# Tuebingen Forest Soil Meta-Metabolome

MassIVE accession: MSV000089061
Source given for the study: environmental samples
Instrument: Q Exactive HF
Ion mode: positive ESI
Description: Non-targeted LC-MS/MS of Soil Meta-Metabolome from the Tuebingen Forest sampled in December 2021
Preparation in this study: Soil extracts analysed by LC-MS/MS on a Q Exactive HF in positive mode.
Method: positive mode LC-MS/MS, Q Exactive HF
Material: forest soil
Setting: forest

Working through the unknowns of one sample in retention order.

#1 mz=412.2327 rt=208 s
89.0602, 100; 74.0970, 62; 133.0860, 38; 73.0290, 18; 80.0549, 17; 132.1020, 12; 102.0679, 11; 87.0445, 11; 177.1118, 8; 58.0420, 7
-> Tentative composition C21H34NO7+.
Peaks:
  73.0290: C3H5O2+
  74.0970: C4H12N+
  87.0445: C4H7O2+
  89.0602: C4H9O2+
  132.1020: C6H14NO2+
  177.1118: C8H17O4+

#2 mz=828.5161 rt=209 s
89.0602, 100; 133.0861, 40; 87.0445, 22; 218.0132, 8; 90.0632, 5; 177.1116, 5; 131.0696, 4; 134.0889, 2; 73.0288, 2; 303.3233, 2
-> [M+NH4]+ of C36H74O19; best candidate, uncertain: OCCOCCOCCOCCOCCOCCOCCOCCOCCOCCOCCOCCOCCOCCOCCOCCOCCOCCO.
Chance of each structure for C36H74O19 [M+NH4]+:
  OCCOCCOCCOCCOCCOCCOCCOCCOCCOCCOCCOCCOCCOCCOCCOCCOCCOCCO: 0.70
  none of these: 0.30
Peaks:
  87.0445: C4H7O2+
  89.0602: C4H9O2+
  177.1116: C8H17O4+

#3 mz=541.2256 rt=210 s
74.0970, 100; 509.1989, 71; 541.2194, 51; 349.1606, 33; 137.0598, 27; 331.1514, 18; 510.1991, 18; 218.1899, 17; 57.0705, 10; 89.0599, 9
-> Small ions: 137.0598 C8H9O2+, 89.0599 C4H9O2+, 74.0970 C4H12N+. Formula: undetermined. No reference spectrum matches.

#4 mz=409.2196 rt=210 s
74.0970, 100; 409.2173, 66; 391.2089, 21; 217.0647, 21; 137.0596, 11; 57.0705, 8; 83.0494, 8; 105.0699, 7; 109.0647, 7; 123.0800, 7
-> Neutral losses: H2O to 391.2089. Small ions: 109.0647 C7H9O+, 105.0699 C8H9+, 83.0494 C5H7O+, 74.0970 C4H12N+. Formula: undetermined. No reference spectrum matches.

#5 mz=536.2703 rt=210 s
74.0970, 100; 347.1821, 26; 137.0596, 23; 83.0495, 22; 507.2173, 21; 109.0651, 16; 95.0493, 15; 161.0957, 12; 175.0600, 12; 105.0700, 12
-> Tentative composition C24H42NO12+.
Peaks:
  74.0970: C4H12N+
  83.0495: C5H7O+
  95.0493: C6H7O+
  105.0700: C8H9+
  109.0651: C7H9O+
  137.0596: C8H9O2+
  161.0957: C11H13O+
  175.0600: C7H11O5+

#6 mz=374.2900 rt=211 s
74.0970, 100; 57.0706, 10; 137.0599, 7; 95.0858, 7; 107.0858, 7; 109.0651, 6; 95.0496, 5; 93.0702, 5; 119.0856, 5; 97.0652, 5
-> Tentative composition C20H40NO5+.
Peaks:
  57.0706: C4H9+
  74.0970: C4H12N+
  93.0702: C7H9+
  95.0496: C6H7O+
  95.0858: C7H11+
  97.0652: C6H9O+
  107.0858: C8H11+
  109.0651: C7H9O+
  119.0856: C9H11+
  137.0599: C8H9O2+

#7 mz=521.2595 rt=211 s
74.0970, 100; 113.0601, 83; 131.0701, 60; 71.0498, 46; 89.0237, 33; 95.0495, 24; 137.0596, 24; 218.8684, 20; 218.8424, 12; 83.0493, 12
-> Small ions: 131.0701 C6H11O3+, 113.0601 C6H9O2+, 95.0495 C6H7O+, 89.0237 C3H5O3+, 83.0493 C5H7O+. Formula: undetermined. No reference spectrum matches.

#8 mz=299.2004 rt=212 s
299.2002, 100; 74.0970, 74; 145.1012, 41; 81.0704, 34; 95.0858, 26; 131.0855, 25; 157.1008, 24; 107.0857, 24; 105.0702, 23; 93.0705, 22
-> Ion formula C20H27O2+; adduct and structure open.
Peaks:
  81.0704: C6H9+
  93.0705: C7H9+
  95.0858: C7H11+
  105.0702: C8H9+
  107.0857: C8H11+
  157.1008: C12H13+
  299.2002: C20H27O2+ (precursor)
